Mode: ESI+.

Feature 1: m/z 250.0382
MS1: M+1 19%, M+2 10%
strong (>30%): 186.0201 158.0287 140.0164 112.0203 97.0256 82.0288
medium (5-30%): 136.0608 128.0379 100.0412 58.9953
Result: C8H12NO6S+; most likely C8H11NO6S as [M+H]+. No structure assigned. Likely class: Carboxylic acids and derivatives. A better scan would help confirm this. RT = 481 s.
Peak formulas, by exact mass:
- 58.9953 C2H3S+
- 82.0288 C4H4NO+
- 112.0203 C5H6NS+
- 136.0608 C4H10NO4+
- 140.0164 C6H6NOS+
- 186.0201 C7H8NO3S+ loss of CH2O2 + H2O

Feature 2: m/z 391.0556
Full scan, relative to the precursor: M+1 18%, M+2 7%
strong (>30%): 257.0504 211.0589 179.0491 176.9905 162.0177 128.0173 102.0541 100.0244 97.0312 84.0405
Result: Small ions: 102.0541 C4H8NO2+. RT = 478 s

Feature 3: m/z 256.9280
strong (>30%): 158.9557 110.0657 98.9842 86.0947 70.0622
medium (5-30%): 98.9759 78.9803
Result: Reads as inorganic or metal-containing ion. A better scan would help confirm this. The spectrum may be mixed. RT = 481 s

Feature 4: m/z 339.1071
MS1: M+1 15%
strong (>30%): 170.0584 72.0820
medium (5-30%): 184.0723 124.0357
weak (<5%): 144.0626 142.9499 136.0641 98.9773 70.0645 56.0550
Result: [2M+H]+ of C4H12NO4P, probably Demanyl phosphate, CN(C)CCOP(=O)(O)O. Likely class: Organic phosphoric acids and derivatives. Another ion of the same compound would help confirm this. RT = 480 s.
Peak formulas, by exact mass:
- 72.0820 C4H10N+ from *CCN(C)C
- 170.0584 C4H13NO4P+
- 184.0723 C5H15NO4P+

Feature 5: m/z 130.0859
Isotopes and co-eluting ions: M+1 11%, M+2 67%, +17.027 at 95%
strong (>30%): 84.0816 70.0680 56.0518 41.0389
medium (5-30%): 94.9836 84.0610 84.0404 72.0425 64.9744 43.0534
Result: C6H12NO2+; most likely C6H11NO2 as [M+H]+. No structure assigned. RT = 482 s

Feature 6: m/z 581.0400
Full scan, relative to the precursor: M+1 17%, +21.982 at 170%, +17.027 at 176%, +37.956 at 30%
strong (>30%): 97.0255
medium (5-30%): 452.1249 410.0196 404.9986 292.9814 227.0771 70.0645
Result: Tentative composition C15H23N2O18P2+. A better scan would help confirm this. Much of the strong signal is not assigned to this ion. RT = 482 s

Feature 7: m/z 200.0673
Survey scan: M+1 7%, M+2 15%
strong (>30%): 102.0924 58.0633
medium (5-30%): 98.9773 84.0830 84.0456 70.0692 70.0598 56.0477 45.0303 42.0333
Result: Small ions: 84.0456 C4H6NO+, 42.0333 C2H4N+. RT = 480 s

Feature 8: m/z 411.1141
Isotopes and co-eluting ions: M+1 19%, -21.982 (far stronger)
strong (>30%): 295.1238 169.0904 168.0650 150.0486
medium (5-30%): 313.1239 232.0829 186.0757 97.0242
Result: Tentative composition C12H25N2NaO10P+. Another ion of the same compound would help confirm this. RT = 481 s

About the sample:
Organism: Homo sapiens
Instrument: ABI Sciex 6600 TripleTOF
Material: Cultured cells
Genotype: wild type
Strain: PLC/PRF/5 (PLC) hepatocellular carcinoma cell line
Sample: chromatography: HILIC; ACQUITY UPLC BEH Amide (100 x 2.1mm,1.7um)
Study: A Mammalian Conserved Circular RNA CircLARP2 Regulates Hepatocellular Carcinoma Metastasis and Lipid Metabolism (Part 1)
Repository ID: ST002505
